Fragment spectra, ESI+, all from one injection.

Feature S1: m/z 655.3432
high: [655.344 [precursor]]
mid: [70.066 [C4H8N+], 72.081 [C4H10N+], 84.081 [C5H10N+], 86.097 [C5H12N+]]
low: [84.045 [C4H6NO+], 110.071 [C5H8N3+], 120.081 [C8H10N+], 129.102 [C6H13N2O+], 136.076 [C8H10NO+], 324.190 [C14H27N3NaO4+], 465.235, 506.261, 508.276]
Identity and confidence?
Ion C31H48N6NaO8+, likely [M+Na]+ of C31H48N6O8; structure open. This ion alone may not settle the call. (p = 0.85). It comes off at 202 s.

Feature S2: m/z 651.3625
high: [70.066 [C4H8N+], 84.081 [C5H10N+], 86.097 [C5H12N+]]
mid: [72.081 [C4H10N+], 84.045 [C4H6NO+], 102.055 [C4H8NO2+], 110.072 [C5H8N3+], 120.081 [C8H10N+], 129.102 [C6H13N2O+], 136.076 [C8H10NO+], 311.176 [C19H23N2O2+], 341.185 [C20H25N2O3+]]
low: [264.124 [C14H18NO4+], 359.197 [C20H27N2O4+]]
Identity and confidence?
Best ion formula, uncertain: C32H51N4O10+. This ion alone may not settle the call. (p = 0.52). It comes off at 204 s.

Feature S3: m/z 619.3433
high: [70.066 [C4H8N+], 86.097 [C5H12N+]]
mid: [72.081 [C4H10N+], 84.045 [C4H6NO+], 84.081 [C5H10N+], 110.072 [C5H8N3+], 120.081 [C8H10N+], 129.102 [C6H13N2O+], 136.076 [C8H10NO+]]
low: [60.045 [C2H6NO+], 102.055 [C4H8NO2+], 167.082 [C8H11N2O2+], 185.093 [C8H13N2O3+], 217.135 [C13H17N2O+]]
Identity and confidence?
Best ion formula, uncertain: C30H47N6O8+. This scan alone may not settle the call. (p = 0.69). It comes off at 205 s.

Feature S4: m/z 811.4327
high: [70.066 [C4H8N+], 72.081 [C4H10N+], 86.097 [C5H12N+], 811.434 [precursor]]
mid: [84.045 [C4H6NO+], 84.081 [C5H10N+], 101.071 [C4H9N2O+], 102.055 [C4H8NO2+], 110.071 [C5H8N3+], 120.080 [C8H10N+], 129.102 [C6H13N2O+], 496.254]
low: [185.093 [C8H13N2O3+], 609.336]
What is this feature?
Ion C38H60N8NaO10+, likely [M+Na]+ of C38H60N8O10; structure open. Class: Polypeptides. This ion alone may not settle the call. (p = 0.90). It comes off at 206 s.

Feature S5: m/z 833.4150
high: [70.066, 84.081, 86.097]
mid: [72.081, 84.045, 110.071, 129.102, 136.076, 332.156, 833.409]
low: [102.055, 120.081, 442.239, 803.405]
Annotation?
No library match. No formula scored well. Neutral losses: CH2O to 803.405. Low-mass fragments fit 136.076 C8H10NO+, 129.102 C6H13N2O+, 120.081 C8H10N+, 110.071 C5H8N3+, 102.055 C4H8NO2+, 86.097 C5H12N+, 84.081 C5H10N+, 84.045 C4H6NO+, 72.081 C4H10N+, 70.066 C4H8N+. It comes off at 206 s.

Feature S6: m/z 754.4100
high: [70.066 [C4H8N+], 72.081 [C4H10N+], 84.081 [C5H10N+], 86.097 [C5H12N+], 754.410 [precursor]]
mid: [84.045 [C4H6NO+], 110.072 [C5H8N3+], 120.081 [C8H10N+], 129.102 [C6H13N2O+], 136.076 [C8H10NO+]]
low: [56.050 [C3H6N+], 101.071 [C4H9N2O+], 102.055 [C4H8NO2+], 201.124 [C9H17N2O3+]]
Best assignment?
Ion C36H57N7NaO9+, likely [M+Na]+ of C36H57N7O9; structure open. This ion alone may not settle the call. (p = 0.79). It comes off at 211 s.

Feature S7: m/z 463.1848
high: [463.184 [precursor]]
mid: [84.081 [C5H10N+], 86.097 [C5H12N+]]
low: [56.050 [C3H6N+], 70.065 [C4H8N+], 72.081 [C4H10N+], 84.045 [C4H6NO+], 110.072, 120.081 [C8H10N+], 129.103 [C6H13N2O+], 136.076 [C8H10NO+], 156.920, 287.139 [C16H19N2O3+], 325.658]
Which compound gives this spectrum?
Tentatively Diferuloyl putrescine, COc1cc(C=CC(=O)NCCCCNC(=O)C=Cc2ccc(O)c(OC)c2)ccc1O (C24H28N2O6, [M+Na]+). (p = 0.66). It comes off at 215 s.
Ranked candidates for C24H28N2O6 [M+Na]+: 0.66 Diferuloyl putrescine, COc1cc(C=CC(=O)NCCCCNC(=O)C=Cc2ccc(O)c(OC)c2)ccc1O; 0.05 COc1ccc(C=CC(=O)NCCCCNC(=O)C=Cc2ccc(OC)c(O)c2)cc1O; 0.29 something else

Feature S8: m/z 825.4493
high: [825.450 [precursor]]
mid: [70.066 [C4H8N+], 72.081 [C4H10N+], 84.081 [C5H10N+], 86.097 [C5H12N+], 110.071 [C5H8N3+], 120.081 [C8H10N+], 129.102 [C6H13N2O+], 312.169, 324.189 [C11H26N5O6+], 496.256, 508.272 [C19H38N7O9+]]
low: [466.244, 609.338]
Identity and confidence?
Best ion formula, uncertain: C41H61N8O10+. This scan alone may not settle the call. (p = 0.74). It comes off at 217 s.

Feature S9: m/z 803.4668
high: [70.066 [C4H8N+], 86.097 [C5H12N+], 120.081 [C8H10N+], 167.082 [C8H11N2O2+], 185.092 [C8H13N2O3+], 280.166 [C14H22N3O3+]]
mid: [72.081 [C4H10N+], 84.081 [C5H10N+], 129.102 [C6H13N2O+], 143.118 [C7H15N2O+], 171.113 [C8H15N2O2+], 298.176 [C14H24N3O4+], 397.245, 486.292 [C22H40N5O7+]]
Annotation?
Best ion formula, uncertain: C39H63N8O10+. (p = 0.59). It comes off at 218 s.

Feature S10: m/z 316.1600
high: [316.158 [precursor]]
mid: [132.012 [C4H6NO2S+], 133.101 [C10H13+], 194.155 [C12H20NO+], 212.164 [C12H22NO2+], 252.143 [C14H22NOS+], 270.154 [C14H24NO2S+], 298.148 [C15H24NO3S+]]
low: [70.065 [C4H8N+], 81.070 [C6H9+], 93.070 [C7H9+], 157.101 [C12H13+], 177.127 [C12H17O+], 191.089 [C12H15S+]]
What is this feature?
Best ion formula, uncertain: C15H26NO4S+. (p = 0.79). It comes off at 220 s.

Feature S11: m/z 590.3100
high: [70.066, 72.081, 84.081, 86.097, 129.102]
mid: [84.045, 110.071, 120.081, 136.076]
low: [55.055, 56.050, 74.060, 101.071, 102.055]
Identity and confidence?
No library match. Ranked ion formulas (unconfirmed): C27H48N3O9S+ (98% of fragment height). Low-mass fragments fit 136.076 C8H10NO+, 129.102 C6H13N2O+, 120.081 C8H10N+, 110.071 C5H8N3+, 102.055 C4H8NO2+, 101.071 C4H9N2O+, 86.097 C5H12N+, 84.081 C5H10N+, 84.045 C4H6NO+, 74.060 C3H8NO+, 72.081 C4H10N+, 70.066 C4H8N+, 56.050 C3H6N+, 55.055 C4H7+. It comes off at 221 s.

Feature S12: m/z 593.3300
high: [70.066 [C4H8N+], 72.081 [C4H10N+], 84.081 [C5H10N+], 86.097 [C5H12N+], 129.102 [C6H13N2O+], 344.172 [C20H23N3NaO+]]
mid: [84.045 [C4H6NO+], 110.071 [C5H8N3+], 120.081 [C8H10N+], 136.076 [C8H10NO+], 343.166, 345.174]
low: [102.055 [C4H8NO2+], 593.330 [precursor]]
What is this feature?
Best ion formula, uncertain: C31H46N4NaO6+. This ion alone may not settle the call. (p = 0.77). It comes off at 228 s.

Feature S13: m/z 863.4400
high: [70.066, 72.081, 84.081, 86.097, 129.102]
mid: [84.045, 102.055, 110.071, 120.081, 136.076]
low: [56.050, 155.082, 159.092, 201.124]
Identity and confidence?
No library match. No formula scored well. Low-mass fragments fit 159.092 C10H11N2+, 155.082 C7H11N2O2+, 136.076 C8H10NO+, 129.102 C6H13N2O+, 120.081 C8H10N+, 110.071 C5H8N3+, 102.055 C4H8NO2+, 86.097 C5H12N+, 84.081 C5H10N+, 84.045 C4H6NO+, 72.081 C4H10N+, 70.066 C4H8N+, 56.050 C3H6N+. It comes off at 234 s.

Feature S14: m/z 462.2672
high: [126.022 [C2H8NO3S+], 209.133 [C16H17+], 337.253 [C24H33O+], 462.268 [precursor]]
mid: [159.117 [C12H15+], 199.148 [C15H19+], 208.064 [C7H14NO4S+], 213.164 [C16H21+], 227.144 [C16H19O+], 227.180 [C17H23+], 241.196 [C18H25+], 319.242 [C24H31+]]
low: [107.086 [C8H11+], 185.133 [C14H17+]]
Best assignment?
Best ion formula, uncertain: C26H40NO4S+. (p = 0.64). It comes off at 249 s.

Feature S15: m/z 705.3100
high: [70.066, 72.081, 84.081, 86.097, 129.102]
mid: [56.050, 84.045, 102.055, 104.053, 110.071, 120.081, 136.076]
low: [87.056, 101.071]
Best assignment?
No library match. No formula scored well. Low-mass fragments fit 136.076 C8H10NO+, 129.102 C6H13N2O+, 120.081 C8H10N+, 110.071 C5H8N3+, 102.055 C4H8NO2+, 101.071 C4H9N2O+, 87.056 C3H7N2O+, 86.097 C5H12N+, 84.081 C5H10N+, 84.045 C4H6NO+, 72.081 C4H10N+, 70.066 C4H8N+, 56.050 C3H6N+. It comes off at 259 s.

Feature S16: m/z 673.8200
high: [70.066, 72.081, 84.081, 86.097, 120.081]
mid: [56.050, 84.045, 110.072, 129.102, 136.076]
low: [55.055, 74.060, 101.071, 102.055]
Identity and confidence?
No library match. No formula scored well. Low-mass fragments fit 136.076 C8H10NO+, 129.102 C6H13N2O+, 120.081 C8H10N+, 110.072 C5H8N3+, 102.055 C4H8NO2+, 101.071 C4H9N2O+, 86.097 C5H12N+, 84.081 C5H10N+, 84.045 C4H6NO+, 74.060 C3H8NO+, 72.081 C4H10N+, 70.066 C4H8N+, 56.050 C3H6N+, 55.055 C4H7+. It comes off at 281 s.

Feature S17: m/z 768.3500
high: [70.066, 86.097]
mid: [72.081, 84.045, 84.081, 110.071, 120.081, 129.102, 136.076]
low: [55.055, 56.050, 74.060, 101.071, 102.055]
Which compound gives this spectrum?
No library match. No formula scored well. Low-mass fragments fit 136.076 C8H10NO+, 129.102 C6H13N2O+, 120.081 C8H10N+, 110.071 C5H8N3+, 102.055 C4H8NO2+, 101.071 C4H9N2O+, 86.097 C5H12N+, 84.081 C5H10N+, 84.045 C4H6NO+, 74.060 C3H8NO+, 72.081 C4H10N+, 70.066 C4H8N+, 56.050 C3H6N+, 55.055 C4H7+. It comes off at 294 s.

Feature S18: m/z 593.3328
high: [180.102 [C10H14NO2+]]
mid: [303.171 [C17H23N2O3+]]
low: [70.065, 86.097, 120.081, 124.076 [C7H10NO+], 129.102, 164.071, 181.106, 304.173, 343.167 [C19H23N2O4+], 344.173, 468.248 [C26H34N3O5+]]
Identity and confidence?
[M+H]+ of C33H44N4O6, probably Urobilinogen, CCC1=C(C)C(Cc2[nH]c(Cc3[nH]c(CC4NC(=O)C(C)=C4CC)c(C)c3CCC(=O)O)c(CCC(=O)O)c2C)NC1=O. Class: Tetrapyrroles and derivatives. (p = 0.70). It comes off at 303 s.
Ranked candidates for C33H44N4O6 [M+H]+: 0.70 Urobilinogen, CCC1=C(C)C(Cc2[nH]c(Cc3[nH]c(CC4NC(=O)C(C)=C4CC)c(C)c3CCC(=O)O)c(CCC(=O)O)c2C)NC1=O; 0.06 CCC1=C(C)C(Cc2[nH]c(Cc3[nH]c(CC4NC(=O)C(CC)=C4C)c(C)c3CCC(=O)O)c(CCC(=O)O)c2C)NC1=O; 0.24 something else

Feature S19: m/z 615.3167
high: [202.084 [C10H13NNaO2+], 313.153 [C16H22N2NaO3+]]
mid: [70.065 [C4H8N+], 72.081 [C4H10N+], 84.081 [C5H10N+], 86.097 [C5H12N+], 325.153 [C17H22N2NaO3+]]
low: [84.045 [C4H6NO+], 110.072 [C5H8N3+], 120.081 [C8H10N+], 129.103 [C6H13N2O+], 136.076 [C8H10NO+], 146.058 [C7H9NNaO+], 615.316 [precursor]]
Annotation?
Tentatively Urobilinogen, CCC1=C(C)C(Cc2[nH]c(Cc3[nH]c(CC4NC(=O)C(C)=C4CC)c(C)c3CCC(=O)O)c(CCC(=O)O)c2C)NC1=O (C33H44N4O6, [M+Na]+). (p = 0.55). It comes off at 304 s.
Ranked candidates for C33H44N4O6 [M+Na]+: 0.55 Urobilinogen, CCC1=C(C)C(Cc2[nH]c(Cc3[nH]c(CC4NC(=O)C(C)=C4CC)c(C)c3CCC(=O)O)c(CCC(=O)O)c2C)NC1=O; 0.10 CCC1=C(C)C(Cc2[nH]c(Cc3[nH]c(CC4NC(=O)C(CC)=C4C)c(C)c3CCC(=O)O)c(CCC(=O)O)c2C)NC1=O; 0.35 something else

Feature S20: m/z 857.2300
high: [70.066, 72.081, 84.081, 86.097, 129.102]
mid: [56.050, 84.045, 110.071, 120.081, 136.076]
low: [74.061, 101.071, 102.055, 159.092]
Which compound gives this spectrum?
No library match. No formula scored well. Low-mass fragments fit 159.092 C10H11N2+, 136.076 C8H10NO+, 129.102 C6H13N2O+, 120.081 C8H10N+, 110.071 C5H8N3+, 102.055 C4H8NO2+, 101.071 C4H9N2O+, 86.097 C5H12N+, 84.081 C5H10N+, 84.045 C4H6NO+, 74.061 C3H8NO+, 72.081 C4H10N+, 70.066 C4H8N+, 56.050 C3H6N+. It comes off at 306 s.

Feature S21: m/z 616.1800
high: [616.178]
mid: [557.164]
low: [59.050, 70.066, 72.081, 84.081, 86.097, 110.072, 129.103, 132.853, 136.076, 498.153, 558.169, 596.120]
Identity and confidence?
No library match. No formula scored well. Low-mass fragments fit 129.103 C6H13N2O+, 110.072 C5H8N3+, 86.097 C5H12N+, 84.081 C5H10N+, 72.081 C4H10N+, 70.066 C4H8N+. It comes off at 319 s.

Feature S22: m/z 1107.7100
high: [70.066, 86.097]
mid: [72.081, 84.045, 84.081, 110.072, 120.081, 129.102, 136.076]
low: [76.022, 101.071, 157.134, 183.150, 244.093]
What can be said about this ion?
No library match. No formula scored well. Low-mass fragments fit 157.134 C8H17N2O+, 136.076 C8H10NO+, 129.102 C6H13N2O+, 120.081 C8H10N+, 110.072 C5H8N3+, 101.071 C4H9N2O+, 86.097 C5H12N+, 84.081 C5H10N+, 84.045 C4H6NO+, 72.081 C4H10N+, 70.066 C4H8N+. It comes off at 335 s.

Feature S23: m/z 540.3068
high: [104.107 [C5H14NO+]]
mid: [86.097 [C5H12N+], 146.982 [C2H5NaO4P+], 481.234 [C23H39NaO7P+]]
low: [67.055, 71.073, 81.070, 93.070, 95.086, 335.259, 357.239, 482.236, 540.307 [precursor]]
Which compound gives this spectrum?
Ion C26H48NNaO7P+, likely [M+Na]+ of C26H48NO7P; structure open. (p = 0.99). It comes off at 340 s.

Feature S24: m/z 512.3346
high: [104.107 [C5H14NO+], 184.074 [C5H15NO4P+]]
mid: [86.097 [C5H12N+], 512.335 [precursor]]
low: [60.081, 108.995, 125.000, 168.066, 260.015, 268.301, 494.323]
Identity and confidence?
A weak lead: LPC 16:0;O, C24H50NO8P, [M+H]+. (p = 0.99). It comes off at 343 s.

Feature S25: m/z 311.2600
high: [311.257 [precursor]]
mid: [69.070 [C5H9+], 81.070 [C6H9+], 83.086 [C6H11+], 95.085 [C7H11+]]
low: [55.055 [C4H7+], 57.070 [C4H9+], 67.055 [C5H7+], 93.070 [C7H9+], 109.101 [C8H13+], 121.101 [C9H13+], 149.133 [C11H17+], 189.006, 214.940]
What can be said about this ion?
Best ion formula, uncertain: C19H35O3+. (p = 0.80). It comes off at 343 s.

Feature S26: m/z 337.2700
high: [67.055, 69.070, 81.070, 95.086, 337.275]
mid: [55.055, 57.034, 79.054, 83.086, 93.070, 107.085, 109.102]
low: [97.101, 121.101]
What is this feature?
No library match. Ranked ion formulas (unconfirmed): C16H37N2O5+ (100% of fragment height). Low-mass fragments fit 121.101 C9H13+, 109.102 C8H13+, 107.085 C8H11+, 97.101 C7H13+, 95.086 C7H11+, 93.070 C7H9+, 83.086 C6H11+, 81.070 C6H9+, 79.054 C6H7+, 69.070 C5H9+, 67.055 C5H7+, 57.034 C3H5O+, 55.055 C4H7+. It comes off at 349 s.

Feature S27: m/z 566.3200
high: [104.107 [C5H14NO+], 146.982 [C2H5NaO4P+]]
mid: [86.096 [C5H12N+], 507.249 [C25H41NaO7P+]]
low: [79.065, 184.073, 216.838, 383.257]
Best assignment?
Probably LPC 20:4, C28H50NO7P, as [M+Na]+. (p = 0.85). It comes off at 351 s.

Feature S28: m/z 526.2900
high: [385.274 [C25H37O3+]]
mid: [67.055 [C5H7+], 79.054 [C6H7+], 81.070 [C6H9+], 91.054 [C7H7+], 93.070 [C7H9+], 95.086 [C7H11+], 105.070 [C8H9+], 107.086 [C8H11+], 119.086 [C9H11+], 131.086 [C10H11+]]
low: [104.107 [C5H14NO+], 117.070 [C9H9+], 145.101 [C11H13+]]
What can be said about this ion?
Probably LPE 22:6, C27H44NO7P, as [M+H]+. (p = 0.87). It comes off at 352 s.

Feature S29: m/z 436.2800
high: [264.269 [C18H34N+], 282.279 [C18H36NO+]]
mid: [418.273 [C21H41NO5P+], 436.283 [precursor]]
low: [55.055, 67.055 [C5H7+], 81.070 [C6H9+], 83.086, 84.081 [C5H10N+], 95.086 [C7H11+], 265.271, 283.283, 362.248, 390.253]
Annotation?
A weak lead: LPE O-16:2, C21H42NO6P, [M+H]+. (p = 0.69). It comes off at 353 s.

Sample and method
Source: Mus musculus
Instrument: Q Exactive
Extract: methanol-water (1:1)
Method: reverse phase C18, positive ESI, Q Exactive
Dataset: ABX 3D Mouse Plates 1-16
Tags: 3DMouse
